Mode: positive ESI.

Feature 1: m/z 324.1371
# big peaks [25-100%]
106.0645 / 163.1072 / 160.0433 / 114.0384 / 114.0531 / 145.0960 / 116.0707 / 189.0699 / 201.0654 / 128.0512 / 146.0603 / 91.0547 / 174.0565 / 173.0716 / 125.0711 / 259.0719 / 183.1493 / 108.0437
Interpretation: Likely CC1(C)SC(CNC(=O)C(N)c2ccccc2)NC1C(=O)O (C15H21N3O3S, [M+H]+). Estimated probability 0.71. Retention time: 1.8 min.
Assigned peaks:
201.0654 C11H9N2O2+ (C4H13NOS lost)
189.0699 C7H13N2O2S+ (piece *NCC1NC(C(=O)O)C(C)(C)S1)
183.1493 C10H19N2O+ (C5H3NO2S lost)
174.0565 C7H12NO2S+ (piece *CC1NC(C(=O)O)C(C)(C)S1)
173.0716 C10H9N2O+ (C5H13NO2S lost)
163.1072 C6H15N2O3+ (C9H7NS lost)
160.0433 C6H10NO2S+ (piece *C1NC(C(=O)O)C(C)(C)S1)
146.0603 C9H8NO+ (C6H14N2O2S lost)
145.0960 C6H13N2O2+ (C9H9NOS lost)
125.0711 C6H9N2O+ (C9H13NO2S lost)
116.0707 C5H10NO2+
108.0437 C6H6NO+
106.0645 C7H8N+ (piece *C(N)c1ccccc1)
91.0547 C7H7+ benzyl/tropylium
Possible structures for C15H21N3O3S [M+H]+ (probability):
0.71 CC1(C)SC(CNC(=O)C(N)c2ccccc2)NC1C(=O)O
0.29 not listed

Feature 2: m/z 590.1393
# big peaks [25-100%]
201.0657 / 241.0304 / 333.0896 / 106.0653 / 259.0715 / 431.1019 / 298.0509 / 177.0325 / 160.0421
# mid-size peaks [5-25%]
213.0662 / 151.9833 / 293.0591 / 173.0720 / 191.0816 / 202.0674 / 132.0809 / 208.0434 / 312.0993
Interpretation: Ion C22H32N5O8S3+, likely [M+H]+ of C22H31N5O8S3; structure open. Estimated probability 0.82. Retention time: 1.7 min.
Assigned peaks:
191.0816 C10H11N2O2+
160.0421 C6H10NO2S+
132.0809 C9H10N+
106.0653 C7H8N+
Possible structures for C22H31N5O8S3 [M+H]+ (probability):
0.21 CC1(C)SC(C(NC(=O)C(N)c2ccccc2)C(=O)NC(CSSCC(N)C(=O)O)C(=O)O)NC1C(=O)O (in silico)
0.79 not listed

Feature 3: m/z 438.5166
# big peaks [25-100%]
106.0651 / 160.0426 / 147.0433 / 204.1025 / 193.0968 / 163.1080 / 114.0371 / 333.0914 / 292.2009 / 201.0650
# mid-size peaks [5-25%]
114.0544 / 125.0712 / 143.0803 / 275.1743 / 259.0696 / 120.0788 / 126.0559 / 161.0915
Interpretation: Small ions: 125.0712 C6H9N2O+, 114.0544 C5H8NO2+, 106.0651 C7H8N+. Retention time: 1.9 min.

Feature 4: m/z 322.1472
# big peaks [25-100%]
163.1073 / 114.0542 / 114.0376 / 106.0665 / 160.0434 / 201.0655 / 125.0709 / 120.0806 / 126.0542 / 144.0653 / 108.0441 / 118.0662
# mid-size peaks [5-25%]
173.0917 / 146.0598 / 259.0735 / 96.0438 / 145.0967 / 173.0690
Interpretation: Small ions: 144.0653 C6H10NO3+, 120.0806 C8H10N+, 114.0542 C5H8NO2+. Retention time: 1.9 min.

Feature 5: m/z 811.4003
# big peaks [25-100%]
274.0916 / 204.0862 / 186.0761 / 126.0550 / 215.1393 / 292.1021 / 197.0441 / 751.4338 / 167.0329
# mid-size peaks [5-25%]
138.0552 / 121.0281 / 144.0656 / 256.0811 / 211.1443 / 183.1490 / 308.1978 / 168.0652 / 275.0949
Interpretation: Small ions: 144.0656 C6H10NO3+, 138.0552 C7H8NO2+. Retention time: 1.9 min.

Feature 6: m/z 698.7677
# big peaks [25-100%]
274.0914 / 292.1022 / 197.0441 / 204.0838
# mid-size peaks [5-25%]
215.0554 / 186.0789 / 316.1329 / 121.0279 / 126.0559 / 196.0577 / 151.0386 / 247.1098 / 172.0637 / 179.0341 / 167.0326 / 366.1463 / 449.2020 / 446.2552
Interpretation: No confident match or formula. Retention time: 1.7 min.

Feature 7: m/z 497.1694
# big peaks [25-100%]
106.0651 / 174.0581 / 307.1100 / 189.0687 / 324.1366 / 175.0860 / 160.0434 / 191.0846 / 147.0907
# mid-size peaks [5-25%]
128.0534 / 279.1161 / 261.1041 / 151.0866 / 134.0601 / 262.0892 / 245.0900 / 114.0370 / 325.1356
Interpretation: Likely calcium adduct ion: CaC17H35N3O9S+. Estimated probability 0.57. Retention time: 1.8 min.

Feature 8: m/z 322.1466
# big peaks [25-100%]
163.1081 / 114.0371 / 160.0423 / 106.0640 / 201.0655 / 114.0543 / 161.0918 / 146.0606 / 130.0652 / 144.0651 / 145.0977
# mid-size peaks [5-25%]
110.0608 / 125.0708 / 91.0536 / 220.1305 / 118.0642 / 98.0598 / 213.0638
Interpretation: Small ions: 144.0651 C6H10NO3+, 130.0652 C9H8N+, 118.0642 C8H8N+, 114.0543 C5H8NO2+, 110.0608 C6H8NO+, 91.0536 C7H7+. Retention time: 1.9 min.

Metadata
Organism: Mus musculus
Acquired on: impact
Sample metadata: material: feces; genotype: ApoE knockout
Title: ApoE-Knockout Mice Hypoxia Antibiotics
Repository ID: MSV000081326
